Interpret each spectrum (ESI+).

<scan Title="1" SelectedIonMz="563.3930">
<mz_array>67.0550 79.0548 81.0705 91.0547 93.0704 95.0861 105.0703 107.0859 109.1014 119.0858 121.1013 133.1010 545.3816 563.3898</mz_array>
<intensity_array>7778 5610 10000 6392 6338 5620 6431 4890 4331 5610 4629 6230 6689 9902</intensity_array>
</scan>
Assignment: Precursor loses H2O to 545.3816. Low-mass fragments fit 133.1010 C10H13+, 121.1013 C9H13+, 119.0858 C9H11+, 109.1014 C8H13+, 107.0859 C8H11+, 105.0703 C8H9+, 93.0704 C7H9+, 91.0547 C7H7+. Possible markers: 91.0547 (benzyl or tropylium). CE 27.5.

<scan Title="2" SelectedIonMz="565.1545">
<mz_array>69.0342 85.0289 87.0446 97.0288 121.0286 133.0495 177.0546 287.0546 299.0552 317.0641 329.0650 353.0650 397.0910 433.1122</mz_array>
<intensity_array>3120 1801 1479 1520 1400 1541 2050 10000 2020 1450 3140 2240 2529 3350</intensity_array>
<ion>"C4H5O+" "C4H5O2+" "C4H7O2+" "C5H5O2+" "C7H5O2+" "C5H9O4+" "C10H9O3+" "C15H11O6+" "C16H11O6+" "" "C17H13O7+" "C19H13O7+" "C21H17O8+" "C21H21O10+"</ion>
</scan>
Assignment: Tentatively CC1OC(OC2C(Oc3c(-c4ccc(O)cc4)oc4cc(O)cc(O)c4c3=O)OCC(O)C2O)C(O)C(O)C1O or a related isomer (C26H28O14, [M+H]+). CE 27.5.

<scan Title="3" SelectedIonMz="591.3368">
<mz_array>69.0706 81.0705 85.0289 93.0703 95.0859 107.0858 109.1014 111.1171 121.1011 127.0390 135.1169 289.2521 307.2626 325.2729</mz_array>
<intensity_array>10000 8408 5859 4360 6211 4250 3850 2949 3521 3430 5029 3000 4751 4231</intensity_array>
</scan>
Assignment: Low-mass fragments fit 135.1169 C10H15+, 127.0390 C6H7O3+, 121.1011 C9H13+, 111.1171 C8H15+, 109.1014 C8H13+, 107.0858 C8H11+, 95.0859 C7H11+, 93.0703 C7H9+, 85.0289 C4H5O2+. CE 27.5.

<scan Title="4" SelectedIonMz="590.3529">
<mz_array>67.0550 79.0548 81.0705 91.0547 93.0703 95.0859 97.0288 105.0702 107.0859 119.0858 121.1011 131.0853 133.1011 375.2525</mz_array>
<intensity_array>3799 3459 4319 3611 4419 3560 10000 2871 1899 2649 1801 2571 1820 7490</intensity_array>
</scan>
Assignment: Low-mass fragments fit 133.1011 C10H13+, 131.0853 C10H11+, 121.1011 C9H13+, 119.0858 C9H11+, 107.0859 C8H11+, 105.0702 C8H9+, 97.0288 C5H5O2+, 95.0859 C7H11+, 93.0703 C7H9+, 91.0547 C7H7+. Possible markers: 91.0547 (benzyl or tropylium). CE 27.5.

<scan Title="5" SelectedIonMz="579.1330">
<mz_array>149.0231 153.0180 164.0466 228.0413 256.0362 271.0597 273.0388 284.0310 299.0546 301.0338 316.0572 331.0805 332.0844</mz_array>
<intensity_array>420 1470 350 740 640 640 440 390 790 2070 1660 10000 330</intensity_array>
<ion>"C8H5O3+" "C7H5O4+" "" "" "" "C15H11O5+" "C14H9O6+" "" "C16H11O6+" "C15H9O7+" "C16H12O7+•" "C17H15O7+" ""</ion>
</scan>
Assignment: Tentatively tricin 7-(6-malonylglucoside), COc1cc(-c2cc(=O)c3c(O)cc(OC4OC(COC(=O)CC(=O)O)C(O)C(O)C4O)cc3o2)cc(OC)c1O or a related isomer (C26H26O15, [M+H]+). CE 27.5.

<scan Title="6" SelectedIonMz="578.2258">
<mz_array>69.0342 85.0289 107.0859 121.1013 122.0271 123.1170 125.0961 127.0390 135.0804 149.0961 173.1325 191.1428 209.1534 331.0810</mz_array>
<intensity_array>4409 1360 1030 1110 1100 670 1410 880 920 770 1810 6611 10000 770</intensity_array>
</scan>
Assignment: Low-mass fragments fit 173.1325 C13H17+, 149.0961 C10H13O+, 135.0804 C9H11O+, 127.0390 C6H7O3+, 125.0961 C8H13O+, 123.1170 C9H15+, 121.1013 C9H13+, 107.0859 C8H11+, 85.0289 C4H5O2+. CE 27.5.

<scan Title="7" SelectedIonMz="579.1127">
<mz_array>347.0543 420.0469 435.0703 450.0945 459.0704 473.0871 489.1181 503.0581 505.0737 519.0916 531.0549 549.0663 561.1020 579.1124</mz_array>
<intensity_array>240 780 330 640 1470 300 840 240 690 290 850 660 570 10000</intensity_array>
<ion>"C20H11O6+" "C22H12O9+•" "C23H15O9+" "C24H18O9+•" "C25H15O9+" "C26H17O9+" "C27H21O9+" "" "" "C27H19O11+" "C27H15O12+" "C27H17O13+" "C29H21O12+" "C29H23O13+ (precursor)"</ion>
</scan>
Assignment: Ion C29H23O13+, likely [M+H]+ of C29H22O13; structure open. CE 27.5.
Ranked candidates for C29H22O13 [M+H]+: COC12c3c(C)cc(O)c4c(=O)oc(O)c(c34)C(=O)C1(O)C13COC(=O)c4c(O)cc(C)c(c41)C(=O)C2C3OC(C)=O 20% | COC(=O)C(OC(C)=O)c1c(-c2ccc(O)c(OC)c2)oc2cc(O)c3c(=O)c(O)c(-c4ccc(O)c(O)c4)oc3c12 (in silico) 3% | not listed 77%

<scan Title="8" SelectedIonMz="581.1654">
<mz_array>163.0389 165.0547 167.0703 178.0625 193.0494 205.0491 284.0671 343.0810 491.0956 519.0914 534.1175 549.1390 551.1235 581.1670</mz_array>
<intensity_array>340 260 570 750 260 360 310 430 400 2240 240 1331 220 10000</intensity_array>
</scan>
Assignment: Formula candidates: C30H29O12+ 0.77. The first would be C30H28O12 as [M+H]+. Assuming C30H29O12+: fragments: 549.1390 C29H25O11+, 519.0914 C27H19O11+, 491.0956 C26H19O10+, 343.0810 C18H15O7+, 205.0491 C11H9O4+, 193.0494 C10H9O4+, 167.0703 C9H11O3+, 165.0547 C9H9O3+, 163.0389 C9H7O3+. Precursor loses CH4O to 549.1390. CE 27.5.

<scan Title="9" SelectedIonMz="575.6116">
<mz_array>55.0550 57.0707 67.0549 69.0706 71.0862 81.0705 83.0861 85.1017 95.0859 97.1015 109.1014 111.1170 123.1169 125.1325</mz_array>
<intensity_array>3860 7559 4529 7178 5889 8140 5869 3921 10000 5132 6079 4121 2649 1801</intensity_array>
<ion>"C4H7+" "C4H9+" "C5H7+" "C5H9+" "C5H11+" "C6H9+" "C6H11+" "C6H13+" "C7H11+" "C7H13+" "C8H13+" "C8H15+" "C9H15+" "C9H17+"</ion>
</scan>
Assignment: Tentative composition C40H79O+. CE 27.5.

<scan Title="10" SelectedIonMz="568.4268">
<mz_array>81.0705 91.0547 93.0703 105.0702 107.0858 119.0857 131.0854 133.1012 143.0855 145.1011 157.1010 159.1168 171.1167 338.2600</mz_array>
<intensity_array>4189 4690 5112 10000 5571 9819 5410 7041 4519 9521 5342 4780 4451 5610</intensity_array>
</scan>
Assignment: Formula candidates: C36H59NO2P+ 0.09. Low-mass fragments fit 171.1167 C13H15+, 159.1168 C12H15+, 157.1010 C12H13+, 145.1011 C11H13+, 143.0855 C11H11+, 133.1012 C10H13+, 131.0854 C10H11+, 119.0857 C9H11+, 107.0858 C8H11+, 105.0702 C8H9+, 93.0703 C7H9+, 91.0547 C7H7+. Possible markers: 91.0547 (benzyl or tropylium). CE 27.5.

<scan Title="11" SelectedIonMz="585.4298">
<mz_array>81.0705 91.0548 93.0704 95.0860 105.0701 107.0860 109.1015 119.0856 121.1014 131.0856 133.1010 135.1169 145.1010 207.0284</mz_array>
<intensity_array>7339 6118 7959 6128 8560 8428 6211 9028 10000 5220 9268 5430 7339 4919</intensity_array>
<ion>"C6H9+" "C7H7+" "C7H9+" "C7H11+" "C8H9+" "C8H11+" "C8H13+" "C9H11+" "C9H13+" "C10H11+" "C10H13+" "C10H15+" "C11H13+" ""</ion>
</scan>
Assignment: Tentatively Antheraxanthin, CC(C=CC=C(C)C=CC1=C(C)CC(O)CC1(C)C)=CC=CC=C(C)C=CC=C(C)C=CC12OC1(C)CC(O)CC2(C)C (C40H56O3, [M+H]+). CE 27.5.
Ranked candidates for C40H56O3 [M+H]+: Antheraxanthin, CC(C=CC=C(C)C=CC1=C(C)CC(O)CC1(C)C)=CC=CC=C(C)C=CC=C(C)C=CC12OC1(C)CC(O)CC2(C)C 51% | Flavoxanthin, CC(C=CC=C(C)C=CC1C(C)=CC(O)CC1(C)C)=CC=CC=C(C)C=CC=C(C)C1C=C2C(C)(C)CC(O)CC2(C)O1 14% | CC(C=CC=C(C)C=CC1C(C)=CC(O)CC1(C)C)=CC=CC=C(C)C=CC=C(C)C=CC1(O)C(C)=CC(O)CC1(C)C 7% | not listed 28%

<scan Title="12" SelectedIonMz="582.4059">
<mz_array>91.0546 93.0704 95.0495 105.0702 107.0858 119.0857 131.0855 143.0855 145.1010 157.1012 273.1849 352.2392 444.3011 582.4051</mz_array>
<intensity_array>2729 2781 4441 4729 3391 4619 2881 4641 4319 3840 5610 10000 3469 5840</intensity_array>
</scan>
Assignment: Low-mass fragments fit 157.1012 C12H13+, 145.1010 C11H13+, 143.0855 C11H11+, 131.0855 C10H11+, 119.0857 C9H11+, 107.0858 C8H11+, 105.0702 C8H9+, 95.0495 C6H7O+, 93.0704 C7H9+, 91.0546 C7H7+. Possible markers: 91.0546 (benzyl or tropylium). CE 27.5.

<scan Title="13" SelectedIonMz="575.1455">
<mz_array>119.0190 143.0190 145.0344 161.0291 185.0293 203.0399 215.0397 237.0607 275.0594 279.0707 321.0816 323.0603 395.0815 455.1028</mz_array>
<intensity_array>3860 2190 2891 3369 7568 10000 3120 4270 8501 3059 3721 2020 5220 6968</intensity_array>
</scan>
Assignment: Formula candidates: C28H28N2NaO8S+ 0.17. Precursor loses C6H12O6 to 395.0815. CE 27.5.

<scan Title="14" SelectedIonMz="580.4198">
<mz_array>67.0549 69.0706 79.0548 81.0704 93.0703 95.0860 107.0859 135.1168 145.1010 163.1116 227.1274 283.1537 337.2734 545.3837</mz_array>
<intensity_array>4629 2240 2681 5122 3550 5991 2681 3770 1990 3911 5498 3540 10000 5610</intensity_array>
<ion>"C5H7+" "C5H9+" "C6H7+" "C6H9+" "C7H9+" "C7H11+" "C8H11+" "C10H15+" "C11H13+" "C11H15O+" "C12H19O4+" "C15H23O5+" "C21H37O3+" "C33H53O6+"</ion>
</scan>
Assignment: Tentative composition C33H58NO7+. CE 27.5.

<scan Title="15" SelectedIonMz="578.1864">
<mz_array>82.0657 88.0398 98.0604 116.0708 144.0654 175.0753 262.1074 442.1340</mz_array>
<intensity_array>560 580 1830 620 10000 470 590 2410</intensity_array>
<ion>"C5H8N+" "C3H6NO2+" "C5H8NO+" "C5H10NO2+" "C6H10NO3+" "C11H11O2+" "C14H16NO4+" "C19H24NO11+"</ion>
</scan>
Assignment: Tentative composition C27H32NO13+. CE 27.5.

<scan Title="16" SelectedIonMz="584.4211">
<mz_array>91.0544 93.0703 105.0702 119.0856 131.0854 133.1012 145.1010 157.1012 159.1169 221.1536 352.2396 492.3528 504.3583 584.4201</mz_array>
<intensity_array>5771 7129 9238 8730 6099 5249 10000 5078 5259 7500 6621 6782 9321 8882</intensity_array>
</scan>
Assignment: Low-mass fragments fit 159.1169 C12H15+, 157.1012 C12H13+, 145.1010 C11H13+, 133.1012 C10H13+, 131.0854 C10H11+, 119.0856 C9H11+, 105.0702 C8H9+, 93.0703 C7H9+, 91.0544 C7H7+. Possible markers: 91.0544 (benzyl or tropylium). CE 27.5.

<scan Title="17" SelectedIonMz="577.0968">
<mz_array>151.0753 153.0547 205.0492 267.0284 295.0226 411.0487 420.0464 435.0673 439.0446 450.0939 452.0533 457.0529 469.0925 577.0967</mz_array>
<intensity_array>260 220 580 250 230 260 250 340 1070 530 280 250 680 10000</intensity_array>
<ion>"C9H11O2+" "C8H9O3+" "C11H9O4+" "" "" "" "C22H12O9+•" "" "" "C24H18O9+•" "" "" "C27H17O8+" "C29H21O13+ (precursor)"</ion>
</scan>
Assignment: Tentative composition C29H21O13+. CE 27.5.

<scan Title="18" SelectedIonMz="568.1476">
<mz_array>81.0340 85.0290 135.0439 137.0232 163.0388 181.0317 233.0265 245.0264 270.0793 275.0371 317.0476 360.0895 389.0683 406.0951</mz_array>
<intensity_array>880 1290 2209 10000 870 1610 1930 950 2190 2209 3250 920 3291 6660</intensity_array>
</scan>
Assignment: Formula candidates: C25H30NO12S+ 0.78. The first would be C25H26O12S as [M+NH4]+. Assuming C25H30NO12S+: fragments: 406.0951 C19H20NO7S+, 389.0683 C19H17O7S+, 360.0895 C18H18NO5S+, 317.0476 C16H13O5S+, 275.0371 C14H11O4S+, 270.0793 C12H16NO4S+, 245.0264 C13H9O3S+, 233.0265 C12H9O3S+, 181.0317 C9H9O2S+, 163.0388 C9H7O3+, 137.0232 C7H5O3+, 135.0439 C8H7O2+, 85.0290 C4H5O2+, 81.0340 C5H5O+. Precursor loses C6H10O5 to 406.0951. CE 27.5.

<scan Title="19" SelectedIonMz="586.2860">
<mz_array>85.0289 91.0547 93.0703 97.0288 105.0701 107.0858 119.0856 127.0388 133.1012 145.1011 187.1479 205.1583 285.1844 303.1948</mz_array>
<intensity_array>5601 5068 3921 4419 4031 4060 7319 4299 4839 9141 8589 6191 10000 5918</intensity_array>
<ion>"C4H5O2+" "C7H7+" "C7H9+" "C5H5O2+" "C8H9+" "C8H11+" "C9H11+" "C6H7O3+" "C10H13+" "C11H13+" "C14H19+" "C14H21O+" "C19H25O2+" "C19H27O3+"</ion>
</scan>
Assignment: Ion C28H44NO12+, likely [M+NH4]+ of C28H40O12; structure open. CE 27.5.

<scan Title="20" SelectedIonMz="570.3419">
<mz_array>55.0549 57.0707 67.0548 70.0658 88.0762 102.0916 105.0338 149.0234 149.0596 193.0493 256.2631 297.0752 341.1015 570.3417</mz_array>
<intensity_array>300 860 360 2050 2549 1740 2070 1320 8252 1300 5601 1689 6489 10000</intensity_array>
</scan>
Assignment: Formula candidates: C33H48NO7+ 0.77. Assuming C33H48NO7+: peaks explained: 341.1015 C19H17O6+, 297.0752 C17H13O5+, 256.2631 C16H34NO+, 193.0493 C10H9O4+, 149.0596 C9H9O2+, 149.0234 C8H5O3+, 105.0338 C7H5O+, 102.0916 C5H12NO+, 88.0762 C4H10NO+, 70.0658 C4H8N+, 67.0548 C5H7+, 57.0707 C4H9+. CE 27.5.

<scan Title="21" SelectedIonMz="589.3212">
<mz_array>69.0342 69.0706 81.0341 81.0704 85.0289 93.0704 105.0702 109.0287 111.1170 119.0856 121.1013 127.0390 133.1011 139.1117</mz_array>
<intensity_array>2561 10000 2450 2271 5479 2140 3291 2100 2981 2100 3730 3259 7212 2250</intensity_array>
<ion>"C4H5O+" "C5H9+" "C5H5O+" "C6H9+" "C4H5O2+" "C7H9+" "C8H9+" "C6H5O2+" "C8H15+" "C9H11+" "C9H13+" "C6H7O3+" "C10H13+" "C9H15O+"</ion>
</scan>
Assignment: Ion C29H49O12+, likely [M+H]+ of C29H48O12; structure open. CE 27.5.

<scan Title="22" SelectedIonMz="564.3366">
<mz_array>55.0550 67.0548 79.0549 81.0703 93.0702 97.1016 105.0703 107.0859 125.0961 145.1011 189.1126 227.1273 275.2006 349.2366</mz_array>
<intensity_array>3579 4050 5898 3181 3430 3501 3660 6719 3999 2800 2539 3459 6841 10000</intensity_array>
<ion>"C4H7+" "C5H7+" "C6H7+" "C6H9+" "C7H9+" "C7H13+" "C8H9+" "C8H11+" "C8H13O+" "C11H13+" "C9H17O4+" "C12H19O4+" "C18H27O2+" ""</ion>
</scan>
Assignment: Ion C27H50NO11+, likely [M+NH4]+ of C27H46O11; structure open. CE 27.5.

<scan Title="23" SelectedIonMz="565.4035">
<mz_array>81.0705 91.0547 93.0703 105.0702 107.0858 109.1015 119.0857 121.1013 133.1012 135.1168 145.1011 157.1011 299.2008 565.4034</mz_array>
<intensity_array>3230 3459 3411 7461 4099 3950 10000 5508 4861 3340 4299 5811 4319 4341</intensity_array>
<ion>"C6H9+" "C7H7+" "C7H9+" "C8H9+" "C8H11+" "C8H13+" "C9H11+" "C9H13+" "C10H13+" "C10H15+" "C11H13+" "C12H13+" "C20H27O2+" "C40H53O2+ (precursor)"</ion>
</scan>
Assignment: Tentatively CC(C#CC1=C(C)CC(O)CC1(C)C)=CC=CC(C)=CC=CC=C(C)C=CC=C(C)C#CC1C(C)=CC(O)CC1(C)C or a related isomer (C40H52O2, [M+H]+). Likely class: Prenol lipids. CE 27.5.
Ranked candidates: violaxanthin, CC(C=CC=C(C)C=CC12OC1(C)CC(O)CC2(C)C)=CC=CC=C(C)C=CC=C(C)C=CC12OC1(C)CC(O)CC2(C)C as [M+H-2H2O]+ 5% | CC(C#CC1=C(C)CC(O)CC1(C)C)=CC=CC(C)=CC=CC=C(C)C=CC=C(C)C#CC1C(C)=CC(O)CC1(C)C as [M+H]+ 5% | not listed 90%

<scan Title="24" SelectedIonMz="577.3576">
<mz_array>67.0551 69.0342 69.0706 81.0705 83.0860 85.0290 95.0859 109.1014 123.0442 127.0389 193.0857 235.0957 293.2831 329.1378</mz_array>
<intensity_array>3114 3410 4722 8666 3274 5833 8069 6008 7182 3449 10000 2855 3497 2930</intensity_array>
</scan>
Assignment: Low-mass fragments fit 127.0389 C6H7O3+, 123.0442 C7H7O2+, 109.1014 C8H13+, 95.0859 C7H11+, 85.0290 C4H5O2+, 83.0860 C6H11+. CE 27.5.

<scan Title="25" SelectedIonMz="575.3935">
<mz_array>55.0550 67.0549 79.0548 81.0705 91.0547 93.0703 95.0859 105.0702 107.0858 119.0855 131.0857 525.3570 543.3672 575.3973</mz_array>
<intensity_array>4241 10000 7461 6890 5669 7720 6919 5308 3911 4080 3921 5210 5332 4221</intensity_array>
<ion>"C4H7+" "C5H7+" "C6H7+" "C6H9+" "C7H7+" "C7H9+" "C7H11+" "C8H9+" "C8H11+" "C9H11+" "C10H11+" "C33H49O5+" "C33H51O6+" "C34H55O7+ (precursor)"</ion>
</scan>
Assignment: Ion C34H55O7+, likely [M+H]+ of C34H54O7; structure open. CE 27.5.

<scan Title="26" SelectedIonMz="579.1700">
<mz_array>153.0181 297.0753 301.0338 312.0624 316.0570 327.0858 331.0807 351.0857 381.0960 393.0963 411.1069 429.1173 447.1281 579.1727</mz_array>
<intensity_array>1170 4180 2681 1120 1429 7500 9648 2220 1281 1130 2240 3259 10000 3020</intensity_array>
<ion>"C7H5O4+" "C17H13O5+" "C15H9O7+" "C17H12O6+•" "C16H12O7+•" "C18H15O6+" "C17H15O7+" "C20H15O6+" "C21H17O7+" "" "C22H19O8+" "C22H21O9+" "C22H23O10+" "C27H31O14+ (precursor)"</ion>
</scan>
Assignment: Tentatively COc1cc(-c2coc3c(C4OC(COC5OCC(O)C(O)C5O)C(O)C(O)C4O)c(O)ccc3c2=O)ccc1O or a related isomer (C27H30O14, [M+H]+). CE 27.5.
Ranked candidates for C27H30O14 [M+H]+: COc1cc(-c2coc3c(C4OC(COC5OCC(O)(CO)C5O)C(O)C(O)C4O)c(O)ccc3c2=O)ccc1O 8% | COc1cc(-c2coc3c(C4OC(COC5OCC(O)C(O)C5O)C(O)C(O)C4O)c(O)ccc3c2=O)ccc1O 5% | not listed 87%

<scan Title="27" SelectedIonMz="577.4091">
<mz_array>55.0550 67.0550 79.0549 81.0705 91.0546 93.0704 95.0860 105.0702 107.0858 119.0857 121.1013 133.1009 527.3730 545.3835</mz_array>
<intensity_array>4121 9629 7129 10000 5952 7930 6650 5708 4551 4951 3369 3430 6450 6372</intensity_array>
<ion>"C4H7+" "C5H7+" "C6H7+" "C6H9+" "C7H7+" "C7H9+" "C7H11+" "C8H9+" "C8H11+" "C9H11+" "C9H13+" "C10H13+" "C33H51O5+" "C33H53O6+"</ion>
</scan>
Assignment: Ion C34H57O7+, likely [M+H]+ of C34H56O7; structure open. CE 27.5.

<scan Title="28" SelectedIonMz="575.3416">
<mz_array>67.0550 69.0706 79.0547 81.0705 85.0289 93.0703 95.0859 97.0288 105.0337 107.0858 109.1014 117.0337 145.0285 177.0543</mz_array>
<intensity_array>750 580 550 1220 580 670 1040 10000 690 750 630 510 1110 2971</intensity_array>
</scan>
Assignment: Formula candidates: C29H51O11+ 0.65. The first would be C29H50O11 as [M+H]+. Assuming C29H51O11+: peaks explained: 177.0543 C10H9O3+, 145.0285 C9H5O2+, 117.0337 C8H5O+, 109.1014 C8H13+, 107.0858 C8H11+, 105.0337 C7H5O+, 97.0288 C5H5O2+, 95.0859 C7H11+, 93.0703 C7H9+, 85.0289 C4H5O2+, 81.0705 C6H9+, 79.0547 C6H7+, 69.0706 C5H9+, 67.0550 C5H7+. CE 27.5.

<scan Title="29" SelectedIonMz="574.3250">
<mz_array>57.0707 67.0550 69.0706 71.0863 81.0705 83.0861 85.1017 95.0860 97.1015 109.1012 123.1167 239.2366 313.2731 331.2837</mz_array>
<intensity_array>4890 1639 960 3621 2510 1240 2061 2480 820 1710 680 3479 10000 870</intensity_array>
<ion>"C4H9+" "C5H7+" "C5H9+" "C5H11+" "C6H9+" "C6H11+" "C6H13+" "C7H11+" "C7H13+" "C8H13+" "C9H15+" "C16H31O+" "C19H37O3+" "C19H39O4+"</ion>
</scan>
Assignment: A weak lead: SQMG 16:0, C25H48O11S, [M+NH4]+. CE 27.5.
